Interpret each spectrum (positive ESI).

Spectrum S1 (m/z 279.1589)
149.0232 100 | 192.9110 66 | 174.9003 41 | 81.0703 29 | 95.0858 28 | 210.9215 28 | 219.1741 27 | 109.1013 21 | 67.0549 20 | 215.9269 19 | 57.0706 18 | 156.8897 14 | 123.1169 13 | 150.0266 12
Likely formula C16H22O4 ([M+H]+, ion C16H23O4+). Class: Benzene and substituted derivatives. Observed at 35.0 min.
Candidates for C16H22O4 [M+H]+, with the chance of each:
Dibutyl phthalate, CCCCOC(=O)c1ccccc1C(=O)OCCCC (15%)
Diisobutyl phthalate, CC(C)COC(=O)c1ccccc1C(=O)OCC(C)C (5%)
none of these (80%)

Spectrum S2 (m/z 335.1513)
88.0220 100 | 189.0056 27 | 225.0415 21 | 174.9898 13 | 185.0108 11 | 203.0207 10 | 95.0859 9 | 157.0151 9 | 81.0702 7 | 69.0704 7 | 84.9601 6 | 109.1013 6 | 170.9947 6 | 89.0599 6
Low-mass fragments fit 109.1013 C8H13+, 95.0859 C7H11+, 89.0599 C4H9O2+, 81.0702 C6H9+, 69.0704 C5H9+. Observed at 35.0 min.

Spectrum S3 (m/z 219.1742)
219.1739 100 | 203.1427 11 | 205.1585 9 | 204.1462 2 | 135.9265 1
Main product ions: 205.1585 C14H21O+, 203.1427 C14H19O+. Likely formula C15H22O ([M+H]+, ion C15H23O+). Observed at 35.0 min.
Candidates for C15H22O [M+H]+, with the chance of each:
2-[1-methyl-2,4-bis(prop-1-en-2-yl)cyclohexyl]ethenone, C=C(C)C1CCC(C)(C=C=O)C(C(=C)C)C1 (15%)
2,2,3,4,5,6,7-heptamethyl-4H-1-benzofuran, CC1=C2OC(C)(C)C(C)=C2C(C)C(C)=C1C (4%)
none of these (81%)

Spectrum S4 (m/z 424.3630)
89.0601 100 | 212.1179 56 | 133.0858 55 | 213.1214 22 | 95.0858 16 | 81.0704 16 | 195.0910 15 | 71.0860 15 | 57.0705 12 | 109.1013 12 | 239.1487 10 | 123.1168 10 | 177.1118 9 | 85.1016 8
Likely formula C22H46O6 ([M+NH4]+, ion C22H50NO6+). Observed at 35.0 min.
Candidates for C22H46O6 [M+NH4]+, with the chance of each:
Laureth-5, CCCCCCCCCCCCOCCOCCOCCOCCOCCO (30%)
CCCCCCCCCCCCC(O)COCCOCCOCCOCCO (5%)
CCCCCCC(C)CCCCOCCOCCOCCOCCOCCO (5%)
CCCCCCCC(CCCC)OCCOCCOCCOCCOCCO (5%)
CCCCC(C)CCCCCCOCCOCCOCCOCCOCCO (3%)
none of these (52%)

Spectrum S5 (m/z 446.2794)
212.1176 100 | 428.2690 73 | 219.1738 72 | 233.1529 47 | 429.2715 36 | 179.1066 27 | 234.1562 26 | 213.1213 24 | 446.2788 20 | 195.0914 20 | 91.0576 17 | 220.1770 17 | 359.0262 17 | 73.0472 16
Precursor loses H2O to 428.2690. Observed at 35.0 min.

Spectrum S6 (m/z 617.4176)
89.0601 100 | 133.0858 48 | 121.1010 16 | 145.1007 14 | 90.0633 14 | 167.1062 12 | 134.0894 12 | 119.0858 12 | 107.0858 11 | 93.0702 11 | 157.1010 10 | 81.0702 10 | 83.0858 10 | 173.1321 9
Low-mass fragments fit 133.0858 C6H13O3+, 121.1010 C9H13+, 119.0858 C9H11+, 107.0858 C8H11+, 89.0601 C4H9O2+. Possible markers: 133.0858 (polyethylene glycol unit), 89.0601 (polyethylene glycol unit). Observed at 35.1 min.

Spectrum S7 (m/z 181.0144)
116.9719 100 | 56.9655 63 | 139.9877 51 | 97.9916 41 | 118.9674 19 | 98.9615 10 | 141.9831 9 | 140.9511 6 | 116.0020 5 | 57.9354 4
Reads as inorganic or metal-containing ion. Observed at 35.1 min.

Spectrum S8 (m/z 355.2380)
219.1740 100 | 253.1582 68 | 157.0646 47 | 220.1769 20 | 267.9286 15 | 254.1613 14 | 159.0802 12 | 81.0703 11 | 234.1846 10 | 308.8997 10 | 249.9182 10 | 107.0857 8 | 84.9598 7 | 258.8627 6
Low-mass fragments fit 159.0802 C11H11O+, 157.0646 C11H9O+, 107.0857 C8H11+, 81.0703 C6H9+. Observed at 35.1 min.

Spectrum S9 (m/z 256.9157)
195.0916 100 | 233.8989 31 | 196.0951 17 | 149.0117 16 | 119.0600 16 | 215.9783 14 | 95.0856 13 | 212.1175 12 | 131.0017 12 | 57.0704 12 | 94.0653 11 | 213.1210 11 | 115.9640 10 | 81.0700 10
Unassigned. Observed at 35.2 min.

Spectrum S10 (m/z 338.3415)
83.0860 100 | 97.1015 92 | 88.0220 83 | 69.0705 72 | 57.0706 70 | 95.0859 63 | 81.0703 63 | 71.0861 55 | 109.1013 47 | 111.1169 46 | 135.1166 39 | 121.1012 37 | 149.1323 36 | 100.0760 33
Likely the lipid FA 22:1 amide (C22H43NO, [M+H]+). Observed at 35.2 min.

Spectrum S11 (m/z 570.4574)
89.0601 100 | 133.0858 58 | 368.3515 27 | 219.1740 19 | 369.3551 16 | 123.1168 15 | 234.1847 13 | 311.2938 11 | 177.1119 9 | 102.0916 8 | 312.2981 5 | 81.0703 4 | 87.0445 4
Main product ions: 219.1740 C15H23O+, 133.0858 C6H13O3+, 123.1168 C9H15+, 89.0601 C4H9O2+. Best ion formula, uncertain: C29H64NO9+. Observed at 35.3 min.

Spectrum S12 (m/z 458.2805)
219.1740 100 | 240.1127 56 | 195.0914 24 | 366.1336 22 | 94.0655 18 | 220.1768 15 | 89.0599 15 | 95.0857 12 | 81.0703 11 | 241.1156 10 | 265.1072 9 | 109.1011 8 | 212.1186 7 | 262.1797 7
Low-mass fragments fit 109.1011 C8H13+, 95.0857 C7H11+, 94.0655 C6H8N+, 89.0599 C4H9O2+, 81.0703 C6H9+. Observed at 35.3 min.

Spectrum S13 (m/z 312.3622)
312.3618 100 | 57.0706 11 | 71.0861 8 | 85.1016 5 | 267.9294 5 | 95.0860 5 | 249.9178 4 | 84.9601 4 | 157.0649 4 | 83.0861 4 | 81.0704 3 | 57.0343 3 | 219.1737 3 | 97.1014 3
Fragments: 85.1016 C6H13+, 71.0861 C5H11+, 57.0706 C4H9+. Likely formula C21H42 ([M+NH4]+, ion C21H46N+). Observed at 35.3 min.

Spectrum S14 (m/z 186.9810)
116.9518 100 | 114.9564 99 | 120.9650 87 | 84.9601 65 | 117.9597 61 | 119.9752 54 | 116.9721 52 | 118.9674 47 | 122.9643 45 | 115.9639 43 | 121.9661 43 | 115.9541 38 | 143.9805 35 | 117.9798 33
Reads as inorganic or metal-containing ion. Observed at 35.3 min.

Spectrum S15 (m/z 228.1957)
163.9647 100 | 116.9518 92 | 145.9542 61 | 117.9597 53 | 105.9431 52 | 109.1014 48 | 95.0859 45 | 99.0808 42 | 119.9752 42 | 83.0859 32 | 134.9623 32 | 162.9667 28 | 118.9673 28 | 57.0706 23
Fragments: 109.1014 C8H13+, 95.0859 C7H11+. Best ion formula, uncertain: C13H26NO2+. Observed at 35.3 min.

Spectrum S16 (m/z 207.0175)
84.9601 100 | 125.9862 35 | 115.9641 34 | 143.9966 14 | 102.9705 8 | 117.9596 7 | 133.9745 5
Reads as inorganic or metal-containing ion. Observed at 35.3 min.

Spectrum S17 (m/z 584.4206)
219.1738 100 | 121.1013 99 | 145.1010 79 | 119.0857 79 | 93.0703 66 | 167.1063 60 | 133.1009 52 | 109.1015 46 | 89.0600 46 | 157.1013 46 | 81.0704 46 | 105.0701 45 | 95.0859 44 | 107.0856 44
Low-mass fragments fit 145.1010 C11H13+, 133.1009 C10H13+, 121.1013 C9H13+, 119.0857 C9H11+, 93.0703 C7H9+. Observed at 35.3 min.

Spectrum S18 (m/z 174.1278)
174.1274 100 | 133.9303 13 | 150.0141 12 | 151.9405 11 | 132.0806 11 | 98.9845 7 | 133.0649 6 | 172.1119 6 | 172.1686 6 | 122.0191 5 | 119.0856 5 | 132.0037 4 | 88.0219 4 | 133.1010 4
Best ion formula, uncertain: C12H16N+. May be an in-source fragment. Observed at 35.4 min.

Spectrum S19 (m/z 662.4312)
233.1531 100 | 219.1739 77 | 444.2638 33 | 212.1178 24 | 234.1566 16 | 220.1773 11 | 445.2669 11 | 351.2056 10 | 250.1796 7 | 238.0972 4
Best ion formula, uncertain: C30H64NO14+. This spectrum alone may not be enough to confirm it. Observed at 35.4 min.

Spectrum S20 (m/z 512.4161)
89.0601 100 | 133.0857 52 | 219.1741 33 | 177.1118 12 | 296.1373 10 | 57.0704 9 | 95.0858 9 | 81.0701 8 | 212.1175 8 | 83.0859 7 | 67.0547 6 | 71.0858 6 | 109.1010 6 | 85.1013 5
Best ion formula, uncertain: C26H58NO8+. Observed at 35.4 min.
Candidates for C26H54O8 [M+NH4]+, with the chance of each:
Dodecylheptaglycol, CCCCCCCCCCCCOCCOCCOCCOCCOCCOCCOCCO (35%)
none of these (65%)

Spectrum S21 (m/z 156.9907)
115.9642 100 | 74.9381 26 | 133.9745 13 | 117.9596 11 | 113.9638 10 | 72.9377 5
Reads as inorganic or metal-containing ion. Observed at 35.4 min.

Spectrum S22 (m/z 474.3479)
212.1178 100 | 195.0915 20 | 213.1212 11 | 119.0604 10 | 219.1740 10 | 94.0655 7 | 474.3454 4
Candidate ion formulas, none certain: C31H44N3O+ 0.25. Low-mass fragments fit 119.0604 C7H7N2+, 94.0655 C6H8N+. Observed at 35.4 min.

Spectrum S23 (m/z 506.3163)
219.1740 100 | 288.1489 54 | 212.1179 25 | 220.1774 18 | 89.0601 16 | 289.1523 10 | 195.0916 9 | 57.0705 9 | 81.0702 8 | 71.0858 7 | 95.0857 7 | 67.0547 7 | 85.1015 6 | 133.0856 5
Low-mass fragments fit 95.0857 C7H11+, 89.0601 C4H9O2+, 81.0702 C6H9+, 71.0858 C5H11+, 67.0547 C5H7+. Possible markers: 89.0601 (polyethylene glycol unit). Observed at 35.4 min.

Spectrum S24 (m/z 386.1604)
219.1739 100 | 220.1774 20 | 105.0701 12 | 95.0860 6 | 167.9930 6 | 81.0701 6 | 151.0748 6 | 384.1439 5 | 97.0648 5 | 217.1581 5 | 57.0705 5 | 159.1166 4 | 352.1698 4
Best ion formula, uncertain: C22H28NOS2+. Observed at 35.5 min.

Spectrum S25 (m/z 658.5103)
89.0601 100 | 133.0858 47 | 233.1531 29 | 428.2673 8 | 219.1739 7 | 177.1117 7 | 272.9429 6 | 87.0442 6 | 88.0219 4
Likely formula C33H68O11 ([M+NH4]+, ion C33H72NO11+). Class: Organooxygen compounds. Observed at 35.5 min.
Candidates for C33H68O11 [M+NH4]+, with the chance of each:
C13-Alcohol-10-ethoxylate, CCCCCCCCCCCCCOCCOCCOCCOCCOCCOCCOCCOCCOCCOCCO (15%)
CCCCCCCCCCCC(C)OCCOCCOCCOCCOCCOCCOCCOCCOCCOCCO (15%)
CC(C)CCCCCCCCCCOCCOCCOCCOCCOCCOCCOCCOCCOCCOCCO (5%)
none of these (65%)

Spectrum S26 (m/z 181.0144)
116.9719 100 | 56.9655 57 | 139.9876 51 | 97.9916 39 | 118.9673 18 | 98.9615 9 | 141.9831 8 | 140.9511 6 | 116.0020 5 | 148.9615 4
Reads as inorganic or metal-containing ion. Observed at 35.5 min.

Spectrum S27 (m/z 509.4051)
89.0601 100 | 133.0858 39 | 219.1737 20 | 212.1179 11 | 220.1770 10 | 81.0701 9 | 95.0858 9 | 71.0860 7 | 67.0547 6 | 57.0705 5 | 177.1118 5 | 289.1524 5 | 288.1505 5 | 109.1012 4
Likely formula C27H56O8 ([M+H]+, ion C27H57O8+). Class: Organooxygen compounds. Observed at 35.5 min.
Candidates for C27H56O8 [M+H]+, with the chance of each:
CCCCCCCCCCCCCOCCOCCOCCOCCOCCOCCOCCO (17%)
CCCCCCCCCCCC(C)OCCOCCOCCOCCOCCOCCOCCO (in silico) (8%)
CC(C)CCCCCCCCCCOCCOCCOCCOCCOCCOCCOCCO (4%)
none of these (71%)

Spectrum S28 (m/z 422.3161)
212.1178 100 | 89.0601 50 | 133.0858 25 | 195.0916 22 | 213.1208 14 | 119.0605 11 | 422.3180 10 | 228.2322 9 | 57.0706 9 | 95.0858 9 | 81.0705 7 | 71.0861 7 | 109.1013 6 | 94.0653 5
Low-mass fragments fit 133.0858 C6H13O3+, 119.0605 C7H7N2+, 109.1013 C8H13+, 95.0858 C7H11+, 89.0601 C4H9O2+. Possible markers: 133.0858 (polyethylene glycol unit), 89.0601 (polyethylene glycol unit). Observed at 35.5 min.

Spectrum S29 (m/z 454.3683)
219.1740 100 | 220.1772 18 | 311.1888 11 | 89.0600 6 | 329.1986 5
Best ion formula, uncertain: C30H48NO2+. Observed at 35.5 min.

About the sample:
Species: Nelumbo nucifera
MS platform: Q Exactive
Study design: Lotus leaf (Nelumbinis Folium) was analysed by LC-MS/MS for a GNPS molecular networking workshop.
Material: leaf
Method: Q Exactive
Data set: Workshop molecular network
Tags: Lotus leaf (Nelumbinis Folium), GNPS
MassIVE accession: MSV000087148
